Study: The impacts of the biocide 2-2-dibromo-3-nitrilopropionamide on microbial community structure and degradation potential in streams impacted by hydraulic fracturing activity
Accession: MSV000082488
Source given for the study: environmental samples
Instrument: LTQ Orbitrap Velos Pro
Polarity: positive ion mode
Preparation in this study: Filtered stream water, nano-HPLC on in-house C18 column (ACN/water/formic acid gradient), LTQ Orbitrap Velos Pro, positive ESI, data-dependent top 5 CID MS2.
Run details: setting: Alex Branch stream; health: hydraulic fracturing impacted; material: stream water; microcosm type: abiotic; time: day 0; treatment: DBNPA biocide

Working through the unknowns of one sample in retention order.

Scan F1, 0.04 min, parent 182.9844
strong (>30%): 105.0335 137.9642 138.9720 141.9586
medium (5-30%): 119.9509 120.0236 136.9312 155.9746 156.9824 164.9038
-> Reads as inorganic or metal-containing ion.

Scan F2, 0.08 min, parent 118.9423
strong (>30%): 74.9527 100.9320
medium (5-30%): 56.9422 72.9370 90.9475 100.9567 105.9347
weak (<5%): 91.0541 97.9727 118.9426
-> Reads as inorganic or metal-containing ion.

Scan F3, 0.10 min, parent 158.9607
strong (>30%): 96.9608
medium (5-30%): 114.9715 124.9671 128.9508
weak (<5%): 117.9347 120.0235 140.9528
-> Reads as inorganic or metal-containing ion.

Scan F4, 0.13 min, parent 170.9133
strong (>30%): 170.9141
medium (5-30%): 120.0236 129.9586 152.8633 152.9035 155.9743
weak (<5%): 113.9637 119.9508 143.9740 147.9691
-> Reads as inorganic or metal-containing ion.

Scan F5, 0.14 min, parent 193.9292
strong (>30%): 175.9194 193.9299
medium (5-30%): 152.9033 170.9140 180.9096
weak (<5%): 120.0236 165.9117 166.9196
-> Reads as inorganic or metal-containing ion.

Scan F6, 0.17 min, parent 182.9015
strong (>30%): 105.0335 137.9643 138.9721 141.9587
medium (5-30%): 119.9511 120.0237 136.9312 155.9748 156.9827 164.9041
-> Reads as inorganic or metal-containing ion.

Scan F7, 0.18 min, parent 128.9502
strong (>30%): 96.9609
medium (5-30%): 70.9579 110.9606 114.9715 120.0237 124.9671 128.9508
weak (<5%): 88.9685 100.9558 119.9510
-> Reads as inorganic or metal-containing ion.

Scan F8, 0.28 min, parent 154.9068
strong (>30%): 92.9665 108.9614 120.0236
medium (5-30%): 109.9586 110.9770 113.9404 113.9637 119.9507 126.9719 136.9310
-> Reads as inorganic or metal-containing ion.

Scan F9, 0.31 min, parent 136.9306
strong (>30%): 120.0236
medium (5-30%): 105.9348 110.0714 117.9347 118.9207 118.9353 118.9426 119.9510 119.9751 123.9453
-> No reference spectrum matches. Formula: undetermined. Precursor loses H2O to 118.9207.

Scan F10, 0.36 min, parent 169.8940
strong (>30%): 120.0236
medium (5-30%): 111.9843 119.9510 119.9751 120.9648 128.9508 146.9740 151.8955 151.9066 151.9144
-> Reads as inorganic or metal-containing ion.

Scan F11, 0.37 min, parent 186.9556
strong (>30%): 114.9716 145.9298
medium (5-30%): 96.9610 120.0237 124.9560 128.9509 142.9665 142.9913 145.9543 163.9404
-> Reads as inorganic or metal-containing ion.

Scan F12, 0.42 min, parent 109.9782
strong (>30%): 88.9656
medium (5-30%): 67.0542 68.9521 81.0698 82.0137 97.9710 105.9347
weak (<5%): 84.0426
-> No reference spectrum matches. Formula: undetermined.

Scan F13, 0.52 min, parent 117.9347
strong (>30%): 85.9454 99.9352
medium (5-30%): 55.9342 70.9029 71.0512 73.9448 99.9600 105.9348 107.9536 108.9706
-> Reads as inorganic or metal-containing ion.

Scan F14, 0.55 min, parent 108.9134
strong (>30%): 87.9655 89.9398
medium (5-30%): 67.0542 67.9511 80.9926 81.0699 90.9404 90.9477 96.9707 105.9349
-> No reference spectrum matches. Formula: undetermined.

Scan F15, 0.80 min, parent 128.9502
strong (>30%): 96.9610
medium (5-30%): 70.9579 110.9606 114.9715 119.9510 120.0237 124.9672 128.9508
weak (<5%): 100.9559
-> Reads as inorganic or metal-containing ion.

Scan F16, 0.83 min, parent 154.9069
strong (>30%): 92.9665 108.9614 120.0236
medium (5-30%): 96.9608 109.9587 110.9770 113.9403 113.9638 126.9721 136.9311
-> Reads as inorganic or metal-containing ion.

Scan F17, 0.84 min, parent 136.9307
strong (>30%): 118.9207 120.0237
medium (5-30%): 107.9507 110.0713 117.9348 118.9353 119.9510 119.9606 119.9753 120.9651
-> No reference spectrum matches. Formula: undetermined. Precursor loses H2O to 118.9207.

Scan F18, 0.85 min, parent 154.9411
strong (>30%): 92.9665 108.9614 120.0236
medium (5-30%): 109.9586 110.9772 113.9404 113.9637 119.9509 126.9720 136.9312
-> Reads as inorganic or metal-containing ion.

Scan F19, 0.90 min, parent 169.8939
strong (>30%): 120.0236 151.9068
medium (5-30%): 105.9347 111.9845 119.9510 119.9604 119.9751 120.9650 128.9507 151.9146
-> Reads as inorganic or metal-containing ion.

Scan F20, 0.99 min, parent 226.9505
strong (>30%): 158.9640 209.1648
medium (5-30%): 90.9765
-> Reads as inorganic or metal-containing ion.

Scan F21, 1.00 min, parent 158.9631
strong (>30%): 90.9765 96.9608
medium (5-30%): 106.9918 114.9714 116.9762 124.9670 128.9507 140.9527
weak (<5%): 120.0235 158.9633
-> Reads as inorganic or metal-containing ion.

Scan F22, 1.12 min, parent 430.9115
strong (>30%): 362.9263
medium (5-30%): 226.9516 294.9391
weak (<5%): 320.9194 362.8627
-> Reads as inorganic or metal-containing ion.

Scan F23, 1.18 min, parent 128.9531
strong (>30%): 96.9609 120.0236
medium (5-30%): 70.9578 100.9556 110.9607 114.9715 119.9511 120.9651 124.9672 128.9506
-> Reads as inorganic or metal-containing ion.

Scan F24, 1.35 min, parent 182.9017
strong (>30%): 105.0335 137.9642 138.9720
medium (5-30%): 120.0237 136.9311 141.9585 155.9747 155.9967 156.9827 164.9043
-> Reads as inorganic or metal-containing ion.

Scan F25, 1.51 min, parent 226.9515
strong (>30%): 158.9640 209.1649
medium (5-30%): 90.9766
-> Reads as inorganic or metal-containing ion.

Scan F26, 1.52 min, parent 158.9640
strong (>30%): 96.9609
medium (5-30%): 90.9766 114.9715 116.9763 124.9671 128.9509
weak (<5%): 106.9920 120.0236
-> Reads as inorganic or metal-containing ion.

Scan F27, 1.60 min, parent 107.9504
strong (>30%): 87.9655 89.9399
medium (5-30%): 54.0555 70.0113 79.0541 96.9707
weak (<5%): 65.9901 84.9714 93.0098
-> Reads as inorganic or metal-containing ion.

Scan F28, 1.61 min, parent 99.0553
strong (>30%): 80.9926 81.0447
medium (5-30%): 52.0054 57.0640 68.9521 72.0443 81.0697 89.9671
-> Likely formula C4H6N2O ([M+H]+, ion C4H7N2O+). Some main peaks are unassigned, so the spectrum may be mixed.

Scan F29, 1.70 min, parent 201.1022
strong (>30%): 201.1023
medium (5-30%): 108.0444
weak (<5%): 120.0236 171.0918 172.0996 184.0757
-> Fragments: 184.0757 C12H10NO+, 171.0918 C11H11N2+, 108.0444 C6H6NO+. Likely 4,4`-Oxydianiline, Nc1ccc(Oc2ccc(N)cc2)cc1 or a close isomer (C12H12N2O, [M+H]+).
Candidates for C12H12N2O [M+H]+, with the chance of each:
4,4`-Oxydianiline, Nc1ccc(Oc2ccc(N)cc2)cc1, p=0.47
not listed, p=0.53

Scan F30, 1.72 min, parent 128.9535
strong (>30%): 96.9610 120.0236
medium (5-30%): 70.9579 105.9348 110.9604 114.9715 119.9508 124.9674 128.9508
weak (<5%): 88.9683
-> Reads as inorganic or metal-containing ion.

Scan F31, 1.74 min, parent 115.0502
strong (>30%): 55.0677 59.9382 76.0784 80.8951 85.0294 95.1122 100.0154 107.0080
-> Best ion formula, uncertain: C4H7N2O2+. Some main peaks are unassigned, so the spectrum may be mixed.

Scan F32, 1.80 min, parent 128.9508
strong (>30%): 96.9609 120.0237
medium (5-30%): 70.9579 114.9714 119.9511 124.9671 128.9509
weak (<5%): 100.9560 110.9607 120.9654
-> Reads as inorganic or metal-containing ion.

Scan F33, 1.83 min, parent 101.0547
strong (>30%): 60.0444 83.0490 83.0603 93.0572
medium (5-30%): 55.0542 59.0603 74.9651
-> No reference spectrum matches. Formula: undetermined.

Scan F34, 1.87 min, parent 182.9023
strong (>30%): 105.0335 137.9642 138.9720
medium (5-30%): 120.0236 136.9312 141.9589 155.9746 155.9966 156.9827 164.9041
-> Reads as inorganic or metal-containing ion.
